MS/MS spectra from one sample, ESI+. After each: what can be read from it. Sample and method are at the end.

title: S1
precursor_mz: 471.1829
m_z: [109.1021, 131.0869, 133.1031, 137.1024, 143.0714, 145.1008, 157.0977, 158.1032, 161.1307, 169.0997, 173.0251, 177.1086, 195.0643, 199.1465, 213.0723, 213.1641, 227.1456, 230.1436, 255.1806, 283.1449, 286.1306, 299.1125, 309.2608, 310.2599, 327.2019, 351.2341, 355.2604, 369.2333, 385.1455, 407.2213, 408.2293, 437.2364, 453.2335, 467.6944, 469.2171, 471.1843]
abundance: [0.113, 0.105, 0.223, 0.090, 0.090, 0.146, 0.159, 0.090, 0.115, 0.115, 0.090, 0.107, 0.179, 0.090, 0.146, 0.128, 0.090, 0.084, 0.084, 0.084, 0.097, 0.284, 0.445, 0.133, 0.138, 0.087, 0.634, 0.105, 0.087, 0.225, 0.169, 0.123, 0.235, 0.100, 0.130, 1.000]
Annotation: Low-mass fragments fit 145.1008 C11H13+, 109.1021 C8H13+. No confident formula. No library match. Retention 4.1 min.

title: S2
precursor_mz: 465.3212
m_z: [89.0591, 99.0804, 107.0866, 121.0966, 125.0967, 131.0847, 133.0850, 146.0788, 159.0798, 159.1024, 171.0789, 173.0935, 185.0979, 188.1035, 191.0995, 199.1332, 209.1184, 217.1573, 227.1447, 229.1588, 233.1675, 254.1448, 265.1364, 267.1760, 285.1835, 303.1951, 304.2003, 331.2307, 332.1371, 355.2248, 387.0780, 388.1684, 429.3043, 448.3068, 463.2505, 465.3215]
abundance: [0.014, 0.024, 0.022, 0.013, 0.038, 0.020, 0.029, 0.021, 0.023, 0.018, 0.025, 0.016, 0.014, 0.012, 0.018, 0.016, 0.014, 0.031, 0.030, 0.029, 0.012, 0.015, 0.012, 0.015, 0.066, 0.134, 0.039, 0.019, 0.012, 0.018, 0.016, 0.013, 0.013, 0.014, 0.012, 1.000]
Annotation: Ion formula probably C27H45O6+. Retention 3.3 min.

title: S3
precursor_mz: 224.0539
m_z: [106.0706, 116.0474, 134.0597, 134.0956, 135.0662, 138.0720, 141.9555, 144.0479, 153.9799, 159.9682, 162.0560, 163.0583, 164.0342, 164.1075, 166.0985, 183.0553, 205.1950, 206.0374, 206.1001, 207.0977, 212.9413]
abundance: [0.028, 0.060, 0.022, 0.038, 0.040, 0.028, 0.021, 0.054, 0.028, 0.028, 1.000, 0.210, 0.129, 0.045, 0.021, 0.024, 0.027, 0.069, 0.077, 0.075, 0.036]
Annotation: The ion is C10H10NO5+. This scan alone may not settle the call. Retention 0.8 min.

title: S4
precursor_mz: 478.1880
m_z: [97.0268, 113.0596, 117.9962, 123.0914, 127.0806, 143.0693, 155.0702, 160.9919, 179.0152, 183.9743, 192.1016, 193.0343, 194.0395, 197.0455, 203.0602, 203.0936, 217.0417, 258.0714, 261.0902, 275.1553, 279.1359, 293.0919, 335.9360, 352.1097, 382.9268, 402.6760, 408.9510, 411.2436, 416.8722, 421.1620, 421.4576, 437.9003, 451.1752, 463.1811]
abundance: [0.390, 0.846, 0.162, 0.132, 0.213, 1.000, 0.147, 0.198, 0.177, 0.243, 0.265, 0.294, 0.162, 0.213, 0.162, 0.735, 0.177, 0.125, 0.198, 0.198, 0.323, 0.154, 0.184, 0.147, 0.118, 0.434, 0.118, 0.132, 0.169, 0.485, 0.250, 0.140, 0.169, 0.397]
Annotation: Losses from the precursor: HCN to 451.1752. Low-mass fragments fit 123.0914 C7H11N2+. No confident formula. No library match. Retention 1.0 min.

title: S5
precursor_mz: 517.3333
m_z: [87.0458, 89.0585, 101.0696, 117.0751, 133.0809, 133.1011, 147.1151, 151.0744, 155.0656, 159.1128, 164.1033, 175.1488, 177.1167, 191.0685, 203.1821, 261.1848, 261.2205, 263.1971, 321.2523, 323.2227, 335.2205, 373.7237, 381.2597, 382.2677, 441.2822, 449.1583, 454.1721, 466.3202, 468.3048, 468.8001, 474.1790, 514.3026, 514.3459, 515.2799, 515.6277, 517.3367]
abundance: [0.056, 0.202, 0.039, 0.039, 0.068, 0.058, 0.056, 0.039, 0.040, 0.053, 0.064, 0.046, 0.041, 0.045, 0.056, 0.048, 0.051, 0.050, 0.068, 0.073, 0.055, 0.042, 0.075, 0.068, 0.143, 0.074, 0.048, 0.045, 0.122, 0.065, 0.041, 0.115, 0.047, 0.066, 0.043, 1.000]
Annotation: Low-mass fragments fit 133.1011 C10H13+, 89.0585 C4H9O2+. Possible markers: 89.0585 (polyethylene glycol unit). No confident formula. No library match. Retention 6.0 min.

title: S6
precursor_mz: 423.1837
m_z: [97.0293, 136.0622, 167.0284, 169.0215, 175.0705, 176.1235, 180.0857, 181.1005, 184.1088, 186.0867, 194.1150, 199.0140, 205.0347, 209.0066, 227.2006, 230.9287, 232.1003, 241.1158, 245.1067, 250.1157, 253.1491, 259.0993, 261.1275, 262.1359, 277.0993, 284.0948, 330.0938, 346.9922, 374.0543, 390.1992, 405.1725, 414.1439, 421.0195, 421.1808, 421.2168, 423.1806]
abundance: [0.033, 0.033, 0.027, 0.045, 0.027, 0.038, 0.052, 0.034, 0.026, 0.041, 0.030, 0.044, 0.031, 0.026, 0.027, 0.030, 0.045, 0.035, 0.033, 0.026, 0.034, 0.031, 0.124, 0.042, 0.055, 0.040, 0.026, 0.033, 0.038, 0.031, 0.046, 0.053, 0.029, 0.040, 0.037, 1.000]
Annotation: Losses from the precursor: H2O to 405.1725. Low-mass fragments fit 97.0293 C5H5O2+. No confident formula. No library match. Retention 2.1 min.

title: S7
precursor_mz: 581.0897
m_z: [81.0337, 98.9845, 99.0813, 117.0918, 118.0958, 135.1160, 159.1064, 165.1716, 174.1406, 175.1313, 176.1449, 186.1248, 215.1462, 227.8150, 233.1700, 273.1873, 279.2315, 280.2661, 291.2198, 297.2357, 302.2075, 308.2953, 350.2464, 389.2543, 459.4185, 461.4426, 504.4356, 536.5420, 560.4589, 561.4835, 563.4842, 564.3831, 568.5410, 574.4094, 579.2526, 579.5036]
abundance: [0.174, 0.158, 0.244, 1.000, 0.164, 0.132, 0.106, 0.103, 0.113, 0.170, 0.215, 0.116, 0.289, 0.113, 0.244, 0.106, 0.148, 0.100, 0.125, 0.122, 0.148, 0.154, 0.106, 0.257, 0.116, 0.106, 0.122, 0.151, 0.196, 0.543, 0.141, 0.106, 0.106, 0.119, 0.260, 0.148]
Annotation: Ion formula probably C26H27Cl2N2O7S+. Retention 9.0 min.

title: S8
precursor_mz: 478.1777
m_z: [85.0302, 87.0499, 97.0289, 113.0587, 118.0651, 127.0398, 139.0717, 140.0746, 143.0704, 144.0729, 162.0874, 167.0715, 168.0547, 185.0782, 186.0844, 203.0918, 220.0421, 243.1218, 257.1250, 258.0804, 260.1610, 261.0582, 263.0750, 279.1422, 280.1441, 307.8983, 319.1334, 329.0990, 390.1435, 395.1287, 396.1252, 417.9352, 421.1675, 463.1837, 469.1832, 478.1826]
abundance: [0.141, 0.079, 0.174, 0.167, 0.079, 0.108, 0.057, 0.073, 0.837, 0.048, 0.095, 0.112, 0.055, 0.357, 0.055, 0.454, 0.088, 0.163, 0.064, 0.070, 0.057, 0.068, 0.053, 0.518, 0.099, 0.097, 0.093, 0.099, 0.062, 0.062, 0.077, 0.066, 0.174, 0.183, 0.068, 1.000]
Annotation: Low-mass fragments fit 143.0704 C7H11O3+, 127.0398 C6H7O3+, 118.0651 C8H8N+, 97.0289 C5H5O2+. No confident formula. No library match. Retention 1.2 min.

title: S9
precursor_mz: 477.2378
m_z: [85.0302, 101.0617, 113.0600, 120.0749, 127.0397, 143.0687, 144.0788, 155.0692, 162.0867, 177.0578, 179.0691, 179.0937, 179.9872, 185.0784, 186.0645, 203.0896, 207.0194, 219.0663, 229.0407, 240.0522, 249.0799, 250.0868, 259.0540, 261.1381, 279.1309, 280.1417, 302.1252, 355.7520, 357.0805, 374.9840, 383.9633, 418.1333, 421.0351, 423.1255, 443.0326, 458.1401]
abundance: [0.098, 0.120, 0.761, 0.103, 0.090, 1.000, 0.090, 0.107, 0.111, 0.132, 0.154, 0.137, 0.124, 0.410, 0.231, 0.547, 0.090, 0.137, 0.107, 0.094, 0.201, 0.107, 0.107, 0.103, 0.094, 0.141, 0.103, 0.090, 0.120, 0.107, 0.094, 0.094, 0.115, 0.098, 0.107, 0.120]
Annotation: Low-mass fragments fit 127.0397 C6H7O3+, 113.0600 C6H9O2+. No confident formula. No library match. Retention 1.3 min.

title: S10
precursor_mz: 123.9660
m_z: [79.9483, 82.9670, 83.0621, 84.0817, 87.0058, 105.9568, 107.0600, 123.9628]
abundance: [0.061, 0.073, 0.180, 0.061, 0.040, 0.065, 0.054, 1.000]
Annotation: No confident formula. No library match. Retention 10.5 min.

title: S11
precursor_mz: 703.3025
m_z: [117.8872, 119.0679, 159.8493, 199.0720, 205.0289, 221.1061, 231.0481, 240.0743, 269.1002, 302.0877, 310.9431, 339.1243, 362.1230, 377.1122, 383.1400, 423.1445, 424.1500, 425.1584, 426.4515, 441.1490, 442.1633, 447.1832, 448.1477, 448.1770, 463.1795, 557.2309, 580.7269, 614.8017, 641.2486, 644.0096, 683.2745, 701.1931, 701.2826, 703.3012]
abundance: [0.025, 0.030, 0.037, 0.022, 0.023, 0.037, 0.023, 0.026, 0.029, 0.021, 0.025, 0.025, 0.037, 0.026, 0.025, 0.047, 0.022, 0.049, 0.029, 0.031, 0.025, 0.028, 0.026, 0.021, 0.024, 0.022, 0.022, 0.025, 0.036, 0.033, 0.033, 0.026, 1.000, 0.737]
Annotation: No confident formula. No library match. Retention 2.2 min.

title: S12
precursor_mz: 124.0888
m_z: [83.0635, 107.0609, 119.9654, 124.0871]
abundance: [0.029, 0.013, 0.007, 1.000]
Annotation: The ion is C6H10N3+. Retention 10.5 min.

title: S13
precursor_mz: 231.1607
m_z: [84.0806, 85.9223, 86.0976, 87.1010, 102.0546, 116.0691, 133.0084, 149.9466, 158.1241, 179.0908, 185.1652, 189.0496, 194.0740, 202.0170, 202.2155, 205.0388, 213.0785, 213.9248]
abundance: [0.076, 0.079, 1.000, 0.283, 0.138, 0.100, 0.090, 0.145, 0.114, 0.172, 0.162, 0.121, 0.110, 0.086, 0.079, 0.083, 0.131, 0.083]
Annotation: Low-mass fragments fit 84.0806 C5H10N+. No confident formula. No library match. Retention 1.8 min.

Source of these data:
Organism or sample type: Homo sapiens
Instrument: maXis
Study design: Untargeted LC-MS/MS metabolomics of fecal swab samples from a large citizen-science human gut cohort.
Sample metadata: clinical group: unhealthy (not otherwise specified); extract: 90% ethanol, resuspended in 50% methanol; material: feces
Project: AmericanGut3K dataset
Keywords: Fecal
Accession: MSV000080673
